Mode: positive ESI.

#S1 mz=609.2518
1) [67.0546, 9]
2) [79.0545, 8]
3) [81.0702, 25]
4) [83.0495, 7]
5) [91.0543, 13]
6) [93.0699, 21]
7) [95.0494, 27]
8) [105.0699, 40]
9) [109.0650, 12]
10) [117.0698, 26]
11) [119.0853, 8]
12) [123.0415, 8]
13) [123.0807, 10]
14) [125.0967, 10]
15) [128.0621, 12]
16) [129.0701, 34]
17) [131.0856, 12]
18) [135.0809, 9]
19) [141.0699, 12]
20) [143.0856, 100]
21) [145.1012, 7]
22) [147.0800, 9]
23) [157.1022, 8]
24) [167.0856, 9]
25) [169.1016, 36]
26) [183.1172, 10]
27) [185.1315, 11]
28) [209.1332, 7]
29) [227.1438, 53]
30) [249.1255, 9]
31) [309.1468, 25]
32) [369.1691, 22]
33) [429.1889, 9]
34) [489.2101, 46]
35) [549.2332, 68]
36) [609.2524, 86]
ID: Precursor loses C2H4O2 to 549.2332. Likely formula C28H42O13 ([M+Na]+, ion C28H42NaO13+). (p = 0.84). tR 5.0 min.

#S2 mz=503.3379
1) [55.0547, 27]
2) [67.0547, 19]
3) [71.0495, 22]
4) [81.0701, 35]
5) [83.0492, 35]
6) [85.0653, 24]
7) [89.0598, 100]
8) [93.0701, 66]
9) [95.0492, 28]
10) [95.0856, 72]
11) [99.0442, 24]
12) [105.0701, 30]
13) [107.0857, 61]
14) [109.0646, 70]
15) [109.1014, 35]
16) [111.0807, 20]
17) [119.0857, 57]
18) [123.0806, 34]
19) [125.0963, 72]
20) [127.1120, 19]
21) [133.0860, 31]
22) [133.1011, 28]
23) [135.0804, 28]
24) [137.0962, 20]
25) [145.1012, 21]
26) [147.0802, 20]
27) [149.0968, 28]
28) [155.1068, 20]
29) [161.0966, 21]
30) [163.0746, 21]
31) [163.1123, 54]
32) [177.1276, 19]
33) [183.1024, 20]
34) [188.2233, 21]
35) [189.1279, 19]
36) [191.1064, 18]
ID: Tentative composition C30H47O6+. (p = 0.81). tR 4.9 min.

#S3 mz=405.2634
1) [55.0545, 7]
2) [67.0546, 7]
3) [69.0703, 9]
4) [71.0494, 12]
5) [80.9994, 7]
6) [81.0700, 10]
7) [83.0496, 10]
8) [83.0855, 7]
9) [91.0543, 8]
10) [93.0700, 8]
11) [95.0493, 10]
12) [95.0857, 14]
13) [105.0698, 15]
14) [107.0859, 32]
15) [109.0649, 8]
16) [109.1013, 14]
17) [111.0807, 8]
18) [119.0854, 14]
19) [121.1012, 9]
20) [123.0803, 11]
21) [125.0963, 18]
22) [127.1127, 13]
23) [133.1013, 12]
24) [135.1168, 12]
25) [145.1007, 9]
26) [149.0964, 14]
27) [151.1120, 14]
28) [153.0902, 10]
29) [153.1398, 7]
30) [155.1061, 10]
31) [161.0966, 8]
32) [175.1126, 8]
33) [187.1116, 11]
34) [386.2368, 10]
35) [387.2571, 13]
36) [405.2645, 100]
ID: Likely formula C24H36O5 ([M+H]+, ion C24H37O5+). (p = 0.84). tR 4.9 min.

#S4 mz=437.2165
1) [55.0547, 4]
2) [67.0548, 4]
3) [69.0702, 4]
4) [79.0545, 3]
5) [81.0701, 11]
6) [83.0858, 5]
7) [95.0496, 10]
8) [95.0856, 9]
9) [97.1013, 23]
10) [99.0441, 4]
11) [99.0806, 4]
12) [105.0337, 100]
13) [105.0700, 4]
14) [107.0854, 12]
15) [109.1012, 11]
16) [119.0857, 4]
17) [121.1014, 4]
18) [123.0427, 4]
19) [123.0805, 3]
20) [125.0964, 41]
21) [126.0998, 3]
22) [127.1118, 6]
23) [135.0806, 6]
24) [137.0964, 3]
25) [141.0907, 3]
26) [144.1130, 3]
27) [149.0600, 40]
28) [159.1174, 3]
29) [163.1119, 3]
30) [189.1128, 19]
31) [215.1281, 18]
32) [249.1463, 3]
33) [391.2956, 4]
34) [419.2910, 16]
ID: Tentative composition C23H33O8+. (p = 0.63). tR 5.0 min.

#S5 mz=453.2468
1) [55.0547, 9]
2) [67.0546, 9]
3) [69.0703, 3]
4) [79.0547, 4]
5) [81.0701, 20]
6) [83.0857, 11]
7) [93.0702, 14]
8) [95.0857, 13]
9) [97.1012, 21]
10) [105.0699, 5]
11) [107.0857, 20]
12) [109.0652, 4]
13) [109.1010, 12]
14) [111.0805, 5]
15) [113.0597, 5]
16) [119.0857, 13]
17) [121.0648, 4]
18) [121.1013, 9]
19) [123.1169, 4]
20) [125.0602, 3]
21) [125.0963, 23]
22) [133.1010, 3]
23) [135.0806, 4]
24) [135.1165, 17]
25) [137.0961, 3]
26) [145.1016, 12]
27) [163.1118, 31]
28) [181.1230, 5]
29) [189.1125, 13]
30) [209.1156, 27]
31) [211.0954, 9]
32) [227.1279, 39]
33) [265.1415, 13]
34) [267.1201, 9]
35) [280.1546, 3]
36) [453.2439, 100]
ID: Possibly a dimer of the ion at 227.1279. Fragments with one fitting formula: 163.1118 C11H15O+, 125.0963 C8H13O+, 97.1012 C7H13+. Tentative formulas, best first: C22H38NaO8+ (score 0.12, explains 100%). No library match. tR 5.0 min.

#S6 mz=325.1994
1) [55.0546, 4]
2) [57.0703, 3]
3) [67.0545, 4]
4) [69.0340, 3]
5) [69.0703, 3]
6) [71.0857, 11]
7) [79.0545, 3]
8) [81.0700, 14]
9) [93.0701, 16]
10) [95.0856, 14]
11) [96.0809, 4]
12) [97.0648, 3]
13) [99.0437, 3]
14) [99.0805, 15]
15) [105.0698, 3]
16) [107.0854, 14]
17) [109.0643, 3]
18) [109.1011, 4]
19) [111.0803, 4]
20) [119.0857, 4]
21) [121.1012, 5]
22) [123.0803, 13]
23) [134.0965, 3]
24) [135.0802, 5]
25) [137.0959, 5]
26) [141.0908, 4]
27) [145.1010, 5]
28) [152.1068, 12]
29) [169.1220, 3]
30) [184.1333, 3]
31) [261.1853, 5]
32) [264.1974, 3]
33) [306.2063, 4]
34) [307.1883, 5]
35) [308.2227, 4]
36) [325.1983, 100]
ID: Precursor loses H2O to 307.1883. Fragments with one fitting formula: 99.0805 C6H11O+, 95.0856 C7H11+, 93.0701 C7H9+. No formula scored well. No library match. tR 5.1 min.

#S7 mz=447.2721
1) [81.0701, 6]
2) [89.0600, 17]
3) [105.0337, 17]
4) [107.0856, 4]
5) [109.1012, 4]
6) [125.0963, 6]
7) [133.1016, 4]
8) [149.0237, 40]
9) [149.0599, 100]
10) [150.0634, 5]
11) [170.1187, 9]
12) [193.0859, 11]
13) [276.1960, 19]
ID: Fragments with one fitting formula: 125.0963 C8H13O+, 89.0600 C4H9O2+, 81.0701 C6H9+. No formula scored well. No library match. tR 4.9 min.

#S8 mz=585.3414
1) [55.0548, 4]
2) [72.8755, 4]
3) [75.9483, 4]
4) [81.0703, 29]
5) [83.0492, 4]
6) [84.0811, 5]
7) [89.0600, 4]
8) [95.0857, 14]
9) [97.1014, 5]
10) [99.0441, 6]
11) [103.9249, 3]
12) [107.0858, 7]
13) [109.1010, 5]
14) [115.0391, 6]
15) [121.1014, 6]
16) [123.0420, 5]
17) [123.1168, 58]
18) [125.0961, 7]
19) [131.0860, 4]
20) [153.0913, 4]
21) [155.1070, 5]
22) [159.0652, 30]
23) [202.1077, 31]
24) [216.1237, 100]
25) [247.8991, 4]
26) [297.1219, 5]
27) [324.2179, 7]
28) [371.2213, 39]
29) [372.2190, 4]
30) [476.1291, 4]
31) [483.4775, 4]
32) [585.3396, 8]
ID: Tentative composition C29H49N2O10+. (p = 0.58). tR 5.0 min.

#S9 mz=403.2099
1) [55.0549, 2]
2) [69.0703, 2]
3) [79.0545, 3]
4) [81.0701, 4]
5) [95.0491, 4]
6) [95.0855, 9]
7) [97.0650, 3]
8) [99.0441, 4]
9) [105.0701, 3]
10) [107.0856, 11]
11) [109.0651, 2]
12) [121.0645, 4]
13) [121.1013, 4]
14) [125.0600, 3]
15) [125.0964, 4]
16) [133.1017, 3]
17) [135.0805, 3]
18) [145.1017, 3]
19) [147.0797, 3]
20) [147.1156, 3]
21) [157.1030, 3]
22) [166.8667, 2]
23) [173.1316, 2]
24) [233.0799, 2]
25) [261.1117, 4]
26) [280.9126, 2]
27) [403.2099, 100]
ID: Tentative composition C21H32NaO6+. Likely class: Prenol lipids. (p = 0.82). tR 4.9 min.

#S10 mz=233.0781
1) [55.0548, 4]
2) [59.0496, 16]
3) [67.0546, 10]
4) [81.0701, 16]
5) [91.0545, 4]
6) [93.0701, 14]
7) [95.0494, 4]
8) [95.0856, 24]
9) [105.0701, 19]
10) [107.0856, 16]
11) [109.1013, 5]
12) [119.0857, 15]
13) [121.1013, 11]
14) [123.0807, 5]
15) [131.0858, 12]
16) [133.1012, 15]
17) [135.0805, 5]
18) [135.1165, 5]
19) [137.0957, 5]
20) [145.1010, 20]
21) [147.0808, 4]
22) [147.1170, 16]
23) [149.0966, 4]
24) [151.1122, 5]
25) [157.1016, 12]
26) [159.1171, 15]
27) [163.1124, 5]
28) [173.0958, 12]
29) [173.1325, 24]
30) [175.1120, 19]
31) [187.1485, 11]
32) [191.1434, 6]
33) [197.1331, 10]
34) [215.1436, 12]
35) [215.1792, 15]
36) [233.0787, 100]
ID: Tentative composition C11H14NaO4+. (p = 0.59). tR 4.9 min.

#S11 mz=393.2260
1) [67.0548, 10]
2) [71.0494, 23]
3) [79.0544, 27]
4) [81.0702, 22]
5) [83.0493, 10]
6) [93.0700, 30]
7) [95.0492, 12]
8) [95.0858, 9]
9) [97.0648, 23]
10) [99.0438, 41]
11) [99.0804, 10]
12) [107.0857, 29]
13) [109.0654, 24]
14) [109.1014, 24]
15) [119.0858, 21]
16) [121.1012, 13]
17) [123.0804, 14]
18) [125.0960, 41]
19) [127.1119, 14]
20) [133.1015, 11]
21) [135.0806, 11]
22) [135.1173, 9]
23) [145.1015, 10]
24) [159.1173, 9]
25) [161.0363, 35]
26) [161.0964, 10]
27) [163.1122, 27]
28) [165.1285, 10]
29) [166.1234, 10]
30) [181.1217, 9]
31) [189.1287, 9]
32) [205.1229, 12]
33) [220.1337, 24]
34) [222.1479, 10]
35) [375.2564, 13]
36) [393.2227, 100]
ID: Fragments with one fitting formula: 163.1122 C11H15O+, 107.0857 C8H11+, 93.0700 C7H9+. No formula scored well. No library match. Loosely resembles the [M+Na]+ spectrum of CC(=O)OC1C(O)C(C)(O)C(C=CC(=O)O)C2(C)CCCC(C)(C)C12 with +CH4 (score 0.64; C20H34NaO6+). tR 5.0 min.

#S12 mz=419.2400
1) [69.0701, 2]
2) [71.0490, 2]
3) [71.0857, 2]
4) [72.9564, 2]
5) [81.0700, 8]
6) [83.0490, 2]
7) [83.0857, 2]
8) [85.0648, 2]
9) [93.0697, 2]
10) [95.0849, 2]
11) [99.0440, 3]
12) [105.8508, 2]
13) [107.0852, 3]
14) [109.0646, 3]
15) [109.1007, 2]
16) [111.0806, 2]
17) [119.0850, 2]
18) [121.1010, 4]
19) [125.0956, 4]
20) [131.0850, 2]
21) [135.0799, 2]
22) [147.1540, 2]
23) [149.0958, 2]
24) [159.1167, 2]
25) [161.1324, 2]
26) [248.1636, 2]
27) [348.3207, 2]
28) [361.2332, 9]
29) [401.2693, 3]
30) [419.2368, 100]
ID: Fragments with one fitting formula: 121.1010 C9H13+, 107.0852 C8H11+, 81.0700 C6H9+. Tentative formulas, best first: C19H35N2O8+ (score 0.10, explains 82%). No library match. tR 5.0 min.

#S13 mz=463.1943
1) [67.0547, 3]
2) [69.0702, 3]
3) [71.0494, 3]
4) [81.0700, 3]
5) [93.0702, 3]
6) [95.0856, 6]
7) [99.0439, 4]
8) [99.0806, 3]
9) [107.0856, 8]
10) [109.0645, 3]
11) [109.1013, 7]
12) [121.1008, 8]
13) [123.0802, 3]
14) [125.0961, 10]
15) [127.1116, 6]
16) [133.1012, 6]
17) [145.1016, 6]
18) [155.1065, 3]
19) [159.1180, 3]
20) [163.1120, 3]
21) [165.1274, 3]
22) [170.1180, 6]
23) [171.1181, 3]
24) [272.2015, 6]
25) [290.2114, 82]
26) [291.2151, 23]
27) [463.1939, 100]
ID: Tentative composition C22H32NaO9+. This scan alone may not settle the call. tR 5.0 min.

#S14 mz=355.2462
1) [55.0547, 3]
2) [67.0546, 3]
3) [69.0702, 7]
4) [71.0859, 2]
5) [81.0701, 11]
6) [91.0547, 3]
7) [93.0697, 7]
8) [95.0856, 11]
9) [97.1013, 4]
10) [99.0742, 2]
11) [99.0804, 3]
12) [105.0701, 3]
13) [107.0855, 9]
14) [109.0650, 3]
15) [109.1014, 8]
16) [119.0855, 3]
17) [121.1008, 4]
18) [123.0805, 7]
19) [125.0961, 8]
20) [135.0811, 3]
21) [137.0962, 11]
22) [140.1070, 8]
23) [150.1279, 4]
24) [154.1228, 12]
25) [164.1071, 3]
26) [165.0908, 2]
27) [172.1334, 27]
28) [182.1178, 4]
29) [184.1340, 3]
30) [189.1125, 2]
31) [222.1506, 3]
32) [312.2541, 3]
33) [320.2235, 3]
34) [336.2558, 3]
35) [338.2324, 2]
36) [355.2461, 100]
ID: Fragments with one fitting formula: 154.1228 C9H16NO+, 95.0856 C7H11+, 81.0701 C6H9+. No formula scored well. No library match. tR 5.0 min.

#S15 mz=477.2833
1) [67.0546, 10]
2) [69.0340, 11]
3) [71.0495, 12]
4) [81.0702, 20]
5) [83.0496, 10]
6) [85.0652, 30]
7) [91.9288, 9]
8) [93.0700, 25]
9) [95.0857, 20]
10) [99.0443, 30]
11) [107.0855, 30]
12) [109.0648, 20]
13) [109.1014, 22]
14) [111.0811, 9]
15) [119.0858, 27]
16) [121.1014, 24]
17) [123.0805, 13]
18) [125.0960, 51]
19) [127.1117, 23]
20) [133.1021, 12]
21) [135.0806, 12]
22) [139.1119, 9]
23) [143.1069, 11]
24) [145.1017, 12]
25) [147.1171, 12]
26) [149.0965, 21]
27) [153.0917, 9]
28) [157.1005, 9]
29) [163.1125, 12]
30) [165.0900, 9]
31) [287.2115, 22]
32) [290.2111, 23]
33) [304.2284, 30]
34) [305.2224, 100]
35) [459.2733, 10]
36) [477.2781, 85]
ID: Fragments with one fitting formula: 107.0855 C8H11+, 99.0443 C5H7O2+, 85.0652 C5H9O+. No formula scored well. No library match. tR 4.9 min.

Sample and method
Sample origin: Homo sapiens
Acquired on: Q Exactive
Extract: 100% water
Method: C18 RP-UHPLC Q Exactive positive
Swab type: S3
Material: feces
Data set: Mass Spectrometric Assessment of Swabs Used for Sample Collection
Keywords: Swab, metabolomics, GNPS, feces
